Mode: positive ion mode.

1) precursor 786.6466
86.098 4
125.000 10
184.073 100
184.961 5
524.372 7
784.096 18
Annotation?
Tentative composition C44H89N3O6P+. This ion alone may not settle the call. Estimated probability 0.50. tR 6.9 min.
Fragment ions: 125.000: C2H6O4P+

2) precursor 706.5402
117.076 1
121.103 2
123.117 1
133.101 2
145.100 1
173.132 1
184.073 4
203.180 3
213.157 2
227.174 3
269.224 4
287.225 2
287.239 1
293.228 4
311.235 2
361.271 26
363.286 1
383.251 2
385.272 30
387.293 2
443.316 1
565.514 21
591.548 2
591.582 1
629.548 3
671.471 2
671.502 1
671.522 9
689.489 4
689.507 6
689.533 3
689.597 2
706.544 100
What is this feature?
Ion formula C45H72NO5+; adduct and structure open. tR 7.1 min.

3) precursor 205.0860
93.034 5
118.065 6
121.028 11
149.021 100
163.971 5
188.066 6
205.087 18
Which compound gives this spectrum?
Ion formula C12H13O3+; adduct and structure open. Some main peaks are unassigned, so the spectrum may be mixed. tR 7.1 min.

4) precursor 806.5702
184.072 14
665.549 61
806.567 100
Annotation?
Tentative composition C46H81NO8P+. tR 7.1 min.

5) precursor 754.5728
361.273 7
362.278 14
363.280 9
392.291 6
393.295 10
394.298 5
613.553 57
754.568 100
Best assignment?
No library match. No confident formula. Mass differences fit C2H8NO4P to 613.553. tR 7.2 min.

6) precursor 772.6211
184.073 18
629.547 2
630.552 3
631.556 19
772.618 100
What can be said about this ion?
Probably PC O-36:2, C44H86NO7P, as [M+H]+. A better scan would help confirm this. Estimated probability 0.90. tR 7.3 min.
Fragment ions: 184.073: C5H15NO4P+ | 772.618: precursor

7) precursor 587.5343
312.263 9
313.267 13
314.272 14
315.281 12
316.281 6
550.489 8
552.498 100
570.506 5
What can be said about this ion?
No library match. Ranked ion formulas (unconfirmed): C34H71N2O5+ (71% of fragment height). Top candidate: [M+NH4]+ of C34H67NO5. Assuming C34H71N2O5+: assigned ions: 570.506 C34H68NO5+, 552.498 C34H66NO4+, 315.281 C21H35N2+, 313.267 C21H33N2+. Mass differences fit H2O + NH3 to 552.498. tR 7.5 min.

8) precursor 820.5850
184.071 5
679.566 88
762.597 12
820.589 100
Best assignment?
Tentative composition C47H83NO8P+. Estimated probability 0.88. tR 7.5 min.
Fragment ions: 679.566: C45H75O4+ | 820.589: precursor

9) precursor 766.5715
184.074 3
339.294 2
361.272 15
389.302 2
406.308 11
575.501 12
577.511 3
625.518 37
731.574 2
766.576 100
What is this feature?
Tentative composition C44H81NO7P+. Estimated probability 0.85. tR 7.5 min.
Fragment ions: 184.074: C5H15NO4P+ | 361.272: C23H37O3+ | 389.302: C25H41O3+ | 575.501: C37H67O4+ | 766.576: precursor

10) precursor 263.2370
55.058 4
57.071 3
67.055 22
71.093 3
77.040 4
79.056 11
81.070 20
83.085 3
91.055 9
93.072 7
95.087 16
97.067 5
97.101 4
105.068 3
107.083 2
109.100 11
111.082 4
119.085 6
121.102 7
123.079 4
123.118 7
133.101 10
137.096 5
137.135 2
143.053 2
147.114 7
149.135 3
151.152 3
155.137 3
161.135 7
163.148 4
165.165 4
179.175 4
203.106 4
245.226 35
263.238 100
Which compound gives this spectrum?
Ion formula C18H31O+; adduct and structure open. Estimated probability 1.00. tR 7.6 min.
Fragment ions: 57.071: C4H9+ | 67.055: C5H7+ | 81.070: C6H9+ | 83.085: C6H11+ | 91.055: C7H7+ | 95.087: C7H11+ | 97.101: C7H13+ | 109.100: C8H13+ | 119.085: C9H11+ | 121.102: C9H13+ | 123.079: C8H11O+ | 123.118: C9H15+ | 133.101: C10H13+ | 137.096: C9H13O+ | 163.148: C12H19+ | 245.226: C18H29+ | 263.238: precursor

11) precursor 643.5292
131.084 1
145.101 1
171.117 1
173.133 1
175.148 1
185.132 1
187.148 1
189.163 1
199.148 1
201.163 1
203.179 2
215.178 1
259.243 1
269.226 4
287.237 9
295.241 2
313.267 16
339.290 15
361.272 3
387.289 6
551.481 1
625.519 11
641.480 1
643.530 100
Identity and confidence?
Ion formula C41H71O5+; adduct and structure open. Estimated probability 0.92. tR 7.6 min.
Fragment ions: 131.084: C10H11+ | 145.101: C11H13+ | 171.117: C13H15+ | 173.133: C13H17+ | 175.148: C13H19+ | 185.132: C14H17+ | 187.148: C14H19+ | 189.163: C14H21+ | 199.148: C15H19+ | 201.163: C15H21+ | 203.179: C15H23+ | 215.178: C16H23+ | 259.243: C19H31+ | 269.226: C20H29+ | 287.237: C20H31O+ | 295.241: C22H31+ | 339.290: C21H39O3+ | 361.272: C23H37O3+ | 387.289: C25H39O3+ | 551.481: C38H63O2+ | 625.519: C41H69O4+ | 643.530: precursor

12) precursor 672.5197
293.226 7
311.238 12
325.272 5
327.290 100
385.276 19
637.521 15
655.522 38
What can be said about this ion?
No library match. Ranked ion formulas (unconfirmed): C41H70NO6+ (90% of fragment height). Assuming C41H70NO6+: assigned ions: 385.276 C25H37O3+, 327.290 C20H39O3+, 325.272 C20H37O3+, 311.238 C22H31O+, 293.226 C22H29+. tR 7.6 min.

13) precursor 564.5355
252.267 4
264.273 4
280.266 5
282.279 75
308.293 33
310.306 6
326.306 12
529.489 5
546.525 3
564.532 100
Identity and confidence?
Ion C36H70NO3+, likely [M+H]+ of C36H69NO3; structure open. Likely class: Fatty Acyls. Estimated probability 0.87. tR 7.6 min.
Ranked candidates for C36H69NO3 [M+H]+: N-hexadecanoyl-N-(2-hydroxyethyl)octadec-9-enamide, CCCCCCCCC=CCCCCCCCC(=O)N(CCO)C(=O)CCCCCCCCCCCCCCC, p=0.06 | CCCCCCCCC=CCCCCCCCC(=O)NCCOC(=O)CCCCCCCCCCCCCCC (in silico), p=0.05 | CCCCCCCCC=CCCCCCCCC(=O)OCCNC(=O)CCCCCCCCCCCCCCC (in silico), p=0.05 | not listed, p=0.84
Fragment ions: 252.267: C17H34N+ | 282.279: C18H36NO+ | 308.293: C20H38NO+ | 326.306: C20H40NO2+ | 546.525: C36H68NO2+ | 564.532: precursor

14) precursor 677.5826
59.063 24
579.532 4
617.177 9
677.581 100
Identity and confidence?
Tentative composition C41H77N2O5+. This ion alone may not settle the call. tR 7.7 min.

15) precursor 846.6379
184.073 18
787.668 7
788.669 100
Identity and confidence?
Tentative composition C48H90NNaO7P+. This ion alone may not settle the call. Some main peaks are unassigned, so the spectrum may be mixed. tR 7.7 min.

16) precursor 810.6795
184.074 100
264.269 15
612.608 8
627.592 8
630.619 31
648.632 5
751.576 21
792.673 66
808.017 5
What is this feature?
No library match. No confident formula. Mass differences fit H2O to 792.673, C6H12O6 to 630.619. tR 8.0 min.

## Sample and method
Run type: pooled QC
Method: QTOF positive mode
Title: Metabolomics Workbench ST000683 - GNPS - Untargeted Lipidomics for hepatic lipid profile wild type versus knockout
Keywords: Metabolomics Workbench, ST000683, MS analysis
